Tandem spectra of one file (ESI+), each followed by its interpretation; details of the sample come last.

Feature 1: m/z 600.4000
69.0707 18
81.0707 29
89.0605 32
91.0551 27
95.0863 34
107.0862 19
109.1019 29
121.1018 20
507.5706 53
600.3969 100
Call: Small ions: 109.1019 C8H13+, 95.0863 C7H11+, 89.0605 C4H9O2+. Often a marker: 89.0605 (polyethylene glycol unit); isomers are possible. No formula scored well. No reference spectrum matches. Elutes at 484 s.

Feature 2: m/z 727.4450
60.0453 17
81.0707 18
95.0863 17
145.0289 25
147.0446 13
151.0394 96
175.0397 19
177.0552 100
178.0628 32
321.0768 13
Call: Small ions: 95.0863 C7H11+, 81.0707 C6H9+, 60.0453 C2H6NO+. No formula scored well. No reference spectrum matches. Elutes at 480 s.

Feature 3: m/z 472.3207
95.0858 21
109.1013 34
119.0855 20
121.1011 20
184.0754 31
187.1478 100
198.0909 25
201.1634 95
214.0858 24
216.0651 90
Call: Small ions: 119.0855 C9H11+, 109.1013 C8H13+, 95.0858 C7H11+. No formula scored well. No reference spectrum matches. Elutes at 482 s.

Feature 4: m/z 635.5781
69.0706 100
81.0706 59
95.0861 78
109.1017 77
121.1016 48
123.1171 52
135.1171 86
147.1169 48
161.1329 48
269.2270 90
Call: Small ions: 109.1017 C8H13+, 95.0861 C7H11+, 69.0706 C5H9+. No formula scored well. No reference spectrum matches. Elutes at 481 s.

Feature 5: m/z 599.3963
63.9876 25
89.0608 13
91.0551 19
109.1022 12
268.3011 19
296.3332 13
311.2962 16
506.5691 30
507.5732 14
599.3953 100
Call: Small ions: 109.1022 C8H13+, 91.0551 C7H7+, 89.0608 C4H9O2+. Often a marker: 91.0551 (benzyl or tropylium), 89.0608 (polyethylene glycol unit); isomers are possible. No formula scored well. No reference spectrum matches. Elutes at 483 s.

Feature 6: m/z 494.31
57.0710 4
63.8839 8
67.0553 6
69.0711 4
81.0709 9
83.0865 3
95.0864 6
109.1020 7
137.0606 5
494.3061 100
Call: Small ions: 109.1020 C8H13+, 95.0864 C7H11+, 81.0709 C6H9+. No formula scored well. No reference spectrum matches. Elutes at 485 s.

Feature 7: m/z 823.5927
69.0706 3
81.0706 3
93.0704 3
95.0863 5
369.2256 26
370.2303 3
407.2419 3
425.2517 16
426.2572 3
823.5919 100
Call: Small ions: 95.0863 C7H11+, 93.0704 C7H9+, 81.0706 C6H9+. No formula scored well. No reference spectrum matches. Elutes at 481 s.

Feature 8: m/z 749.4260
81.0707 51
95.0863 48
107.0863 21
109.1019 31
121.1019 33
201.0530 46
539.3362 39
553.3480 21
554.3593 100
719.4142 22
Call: Small ions: 109.1019 C8H13+, 95.0863 C7H11+, 81.0707 C6H9+. No formula scored well. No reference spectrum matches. Elutes at 480 s.

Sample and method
Sample origin: Euphorbiaceae
MS platform: Q-Exactive Plus
Study design: A collection of crude ethyl acetate extracts from New Caledonian Euphorbiaceae plant species, profiled by untargeted LC-MS/MS for natural product discovery and molecular networking. Each run is a different plant sample, so there is no designed comparison between conditions.
Preparation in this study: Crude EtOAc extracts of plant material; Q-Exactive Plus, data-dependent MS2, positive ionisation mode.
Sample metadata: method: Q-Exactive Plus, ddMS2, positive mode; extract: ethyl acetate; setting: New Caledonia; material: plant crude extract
Data set: New Caledonian Euphorbiaceae part1
